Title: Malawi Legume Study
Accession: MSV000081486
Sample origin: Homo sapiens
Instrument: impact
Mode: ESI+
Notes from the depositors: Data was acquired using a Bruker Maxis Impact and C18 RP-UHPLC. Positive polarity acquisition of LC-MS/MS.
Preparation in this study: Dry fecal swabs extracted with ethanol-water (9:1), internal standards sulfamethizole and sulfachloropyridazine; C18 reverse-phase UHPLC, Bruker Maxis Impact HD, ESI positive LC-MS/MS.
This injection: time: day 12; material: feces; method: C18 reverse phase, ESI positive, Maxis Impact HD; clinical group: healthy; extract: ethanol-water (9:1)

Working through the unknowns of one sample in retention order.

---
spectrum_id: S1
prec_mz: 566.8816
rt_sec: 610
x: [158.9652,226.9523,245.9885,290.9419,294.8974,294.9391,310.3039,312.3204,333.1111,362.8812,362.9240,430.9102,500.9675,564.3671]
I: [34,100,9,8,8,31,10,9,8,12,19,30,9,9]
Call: Likely inorganic or metal-containing ion. This scan alone may not settle the call.

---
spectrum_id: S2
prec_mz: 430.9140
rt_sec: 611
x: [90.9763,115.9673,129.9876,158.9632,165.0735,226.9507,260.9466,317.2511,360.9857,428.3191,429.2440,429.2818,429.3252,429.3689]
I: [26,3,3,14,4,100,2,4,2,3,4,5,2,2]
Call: Likely inorganic or metal-containing ion.

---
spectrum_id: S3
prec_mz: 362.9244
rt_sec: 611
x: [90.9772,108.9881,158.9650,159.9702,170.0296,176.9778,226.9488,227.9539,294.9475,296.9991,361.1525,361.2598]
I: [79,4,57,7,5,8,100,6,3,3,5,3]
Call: Likely inorganic or metal-containing ion.

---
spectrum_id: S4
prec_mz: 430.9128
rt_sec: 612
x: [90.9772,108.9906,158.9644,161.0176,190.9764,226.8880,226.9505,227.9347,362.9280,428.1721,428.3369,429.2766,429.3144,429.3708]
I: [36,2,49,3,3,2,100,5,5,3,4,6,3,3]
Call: Likely inorganic or metal-containing ion.

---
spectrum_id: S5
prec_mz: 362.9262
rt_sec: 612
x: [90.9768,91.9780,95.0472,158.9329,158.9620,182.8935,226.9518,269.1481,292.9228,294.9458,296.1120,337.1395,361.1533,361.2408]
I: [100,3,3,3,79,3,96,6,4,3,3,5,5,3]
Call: Likely inorganic or metal-containing ion.

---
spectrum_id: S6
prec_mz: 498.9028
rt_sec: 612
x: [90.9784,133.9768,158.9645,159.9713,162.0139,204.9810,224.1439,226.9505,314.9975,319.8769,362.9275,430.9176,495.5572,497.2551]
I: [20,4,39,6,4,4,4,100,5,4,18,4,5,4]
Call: Likely inorganic or metal-containing ion.

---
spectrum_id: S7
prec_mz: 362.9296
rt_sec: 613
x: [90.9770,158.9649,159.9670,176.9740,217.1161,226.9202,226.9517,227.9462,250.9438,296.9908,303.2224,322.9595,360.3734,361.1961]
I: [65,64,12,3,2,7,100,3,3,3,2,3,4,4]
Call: Likely inorganic or metal-containing ion.

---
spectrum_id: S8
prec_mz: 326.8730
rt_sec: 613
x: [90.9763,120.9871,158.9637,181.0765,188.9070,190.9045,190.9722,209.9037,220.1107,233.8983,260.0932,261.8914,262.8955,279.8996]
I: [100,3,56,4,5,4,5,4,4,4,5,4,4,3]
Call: Likely salt cluster ion: C2H6O6Cl2Na4K+.

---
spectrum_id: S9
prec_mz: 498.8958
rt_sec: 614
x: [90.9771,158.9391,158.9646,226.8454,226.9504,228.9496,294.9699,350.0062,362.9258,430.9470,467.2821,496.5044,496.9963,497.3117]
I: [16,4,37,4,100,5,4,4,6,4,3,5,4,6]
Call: Likely inorganic or metal-containing ion.

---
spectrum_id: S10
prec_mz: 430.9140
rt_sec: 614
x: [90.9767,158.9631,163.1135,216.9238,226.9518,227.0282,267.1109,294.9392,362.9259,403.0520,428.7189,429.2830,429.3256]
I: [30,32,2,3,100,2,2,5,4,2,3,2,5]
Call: Likely inorganic or metal-containing ion.

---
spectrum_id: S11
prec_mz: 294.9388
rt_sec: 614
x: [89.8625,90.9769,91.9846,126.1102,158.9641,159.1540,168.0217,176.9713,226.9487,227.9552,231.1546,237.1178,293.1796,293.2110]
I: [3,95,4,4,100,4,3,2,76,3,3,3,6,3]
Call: Likely salt cluster ion: C4O4F6Na3+.

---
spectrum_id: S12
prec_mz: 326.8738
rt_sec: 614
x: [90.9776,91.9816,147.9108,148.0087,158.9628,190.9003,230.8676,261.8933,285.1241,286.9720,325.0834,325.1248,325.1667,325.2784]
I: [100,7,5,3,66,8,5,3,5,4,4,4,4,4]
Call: Likely inorganic or metal-containing ion.

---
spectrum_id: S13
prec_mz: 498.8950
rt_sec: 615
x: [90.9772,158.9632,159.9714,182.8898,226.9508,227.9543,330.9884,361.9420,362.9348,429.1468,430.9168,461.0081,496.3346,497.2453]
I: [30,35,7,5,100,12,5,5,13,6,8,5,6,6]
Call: Likely inorganic or metal-containing ion.

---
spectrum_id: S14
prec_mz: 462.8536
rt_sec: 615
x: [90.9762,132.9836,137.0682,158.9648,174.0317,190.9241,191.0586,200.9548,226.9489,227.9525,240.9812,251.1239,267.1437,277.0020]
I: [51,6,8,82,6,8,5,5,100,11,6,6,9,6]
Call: Likely inorganic or metal-containing ion.

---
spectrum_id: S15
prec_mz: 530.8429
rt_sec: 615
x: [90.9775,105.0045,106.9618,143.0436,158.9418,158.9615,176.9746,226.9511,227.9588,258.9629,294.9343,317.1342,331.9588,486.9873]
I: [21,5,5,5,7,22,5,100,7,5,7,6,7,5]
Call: Likely inorganic or metal-containing ion.
